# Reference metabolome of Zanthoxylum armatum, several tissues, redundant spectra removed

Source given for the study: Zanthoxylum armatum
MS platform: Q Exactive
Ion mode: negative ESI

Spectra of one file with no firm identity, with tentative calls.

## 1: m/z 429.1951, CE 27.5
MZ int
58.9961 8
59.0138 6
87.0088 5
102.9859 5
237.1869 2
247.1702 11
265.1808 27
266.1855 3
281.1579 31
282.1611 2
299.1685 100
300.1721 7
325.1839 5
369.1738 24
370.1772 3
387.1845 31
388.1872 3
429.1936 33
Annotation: Candidate ion formulas, none certain: C21H33O7S- (score 0.27, explains 81%). Neutral losses: C2H2O to 387.1845, C2H4O2 to 369.1738. By mass alone: 59.0138 C2H3O2-.

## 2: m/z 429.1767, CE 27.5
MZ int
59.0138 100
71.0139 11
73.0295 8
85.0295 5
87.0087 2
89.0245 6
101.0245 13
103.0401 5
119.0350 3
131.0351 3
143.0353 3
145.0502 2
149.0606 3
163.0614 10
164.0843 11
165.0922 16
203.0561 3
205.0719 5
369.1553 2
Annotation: Likely 2-Phenylethyl D-rutinoside, CC1OC(OCC2OC(OCCc3ccccc3)C(O)C(O)C2O)C(O)C(O)C1O or a close isomer (C20H30O10, [M-H]-).
Possible structures for C20H30O10 [M-H]- (probability): 2-Phenylethyl D-rutinoside, CC1OC(OCC2OC(OCCc3ccccc3)C(O)C(O)C2O)C(O)C(O)C1O: 0.35; other: 0.65
Peak assignments: 205.0719 = C8H13O6-; 165.0922 = C10H13O2-; 164.0843 = C10H12O2-•; 163.0614 = C6H11O5-; 103.0401 = C4H7O3-; 101.0245 = C4H5O3-; 89.0245 = C3H5O3-; 85.0295 = C4H5O2-; 73.0295 = C3H5O2-; 71.0139 = C3H3O2-; 59.0138 = C2H3O2-

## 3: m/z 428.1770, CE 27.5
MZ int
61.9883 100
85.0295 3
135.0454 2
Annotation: Candidate ion formulas, none certain: C16H30NO12- (score 0.76, explains 89%).

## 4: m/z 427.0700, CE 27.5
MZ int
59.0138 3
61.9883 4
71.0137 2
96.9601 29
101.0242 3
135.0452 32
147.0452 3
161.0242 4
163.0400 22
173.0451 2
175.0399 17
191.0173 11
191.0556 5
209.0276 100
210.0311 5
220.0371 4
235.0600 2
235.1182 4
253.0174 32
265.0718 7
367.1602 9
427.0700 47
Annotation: C18H19O10S-; most likely C18H20O10S as [M-H]-. No structure assigned.
Peak assignments: 427.0700 = C18H19O10S- precursor; 265.0718 = C13H13O6-; 253.0174 = C11H9O5S-; 209.0276 = C10H9O3S-; 191.0556 = C7H11O6-; 191.0173 = C10H7O2S-; 175.0399 = C10H7O3-; 163.0400 = C9H7O3-; 161.0242 = C9H5O3-; 135.0452 = C8H7O2-; 96.9601 = HO4S-

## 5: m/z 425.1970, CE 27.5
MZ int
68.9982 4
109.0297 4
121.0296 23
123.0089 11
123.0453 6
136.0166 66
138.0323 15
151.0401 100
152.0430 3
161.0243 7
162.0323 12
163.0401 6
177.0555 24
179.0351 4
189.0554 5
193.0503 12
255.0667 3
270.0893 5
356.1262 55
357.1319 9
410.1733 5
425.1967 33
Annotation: Likely COc1cc(C2OCC3C(c4ccc(OCC=C(C)C)c(OC)c4)OCC23)ccc1O (C25H30O6, [M-H]-).
Possible structures for C25H30O6 [M-H]- (probability): COc1cc(C2OCC3C(c4ccc(OCC=C(C)C)c(OC)c4)OCC23)ccc1O: 0.73; other: 0.27
Peak assignments: 425.1967 = C25H29O6- precursor; 356.1262 = C20H20O6-•; 193.0503 = C10H9O4-; 189.0554 = C11H9O3-; 177.0555 = C10H9O3-; 163.0401 = C9H7O3-; 162.0323 = C9H6O3-•; 161.0243 = C9H5O3-; 151.0401 = C8H7O3-; 138.0323 = C7H6O3-•; 136.0166 = C7H4O3-•; 123.0453 = C7H7O2- (piece *c1ccc(O)c(OC)c1); 121.0296 = C7H5O2- (piece *c1ccc(O)c(OC)c1)

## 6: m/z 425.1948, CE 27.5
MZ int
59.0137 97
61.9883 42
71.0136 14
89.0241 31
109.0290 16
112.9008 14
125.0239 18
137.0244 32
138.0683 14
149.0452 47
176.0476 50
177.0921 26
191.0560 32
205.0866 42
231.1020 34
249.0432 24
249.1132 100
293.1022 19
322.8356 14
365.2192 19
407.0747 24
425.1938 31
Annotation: By mass alone: 137.0244 C7H5O3-, 71.0136 C3H3O2-, 59.0137 C2H3O2-.

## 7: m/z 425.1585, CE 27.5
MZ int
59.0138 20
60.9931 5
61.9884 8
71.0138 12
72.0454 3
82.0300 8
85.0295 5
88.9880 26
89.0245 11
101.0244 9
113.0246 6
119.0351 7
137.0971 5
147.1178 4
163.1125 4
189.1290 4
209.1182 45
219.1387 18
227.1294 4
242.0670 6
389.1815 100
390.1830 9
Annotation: Neutral losses: HCl to 389.1815. By mass alone: 119.0351 C4H7O4-, 113.0246 C5H5O3-, 101.0244 C4H5O3-, 89.0245 C3H5O3-, 85.0295 C4H5O2-, 82.0300 C4H4NO-, 71.0138 C3H3O2-, 59.0138 C2H3O2-.

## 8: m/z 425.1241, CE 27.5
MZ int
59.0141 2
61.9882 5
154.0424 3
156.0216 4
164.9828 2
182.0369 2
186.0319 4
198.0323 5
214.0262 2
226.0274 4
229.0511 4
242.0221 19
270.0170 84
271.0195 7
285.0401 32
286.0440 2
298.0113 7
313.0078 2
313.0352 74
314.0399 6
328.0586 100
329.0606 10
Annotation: Ion formula probably C23H21O8-.
Peak assignments: 328.0586 = C17H12O7-•; 313.0352 = C16H9O7-
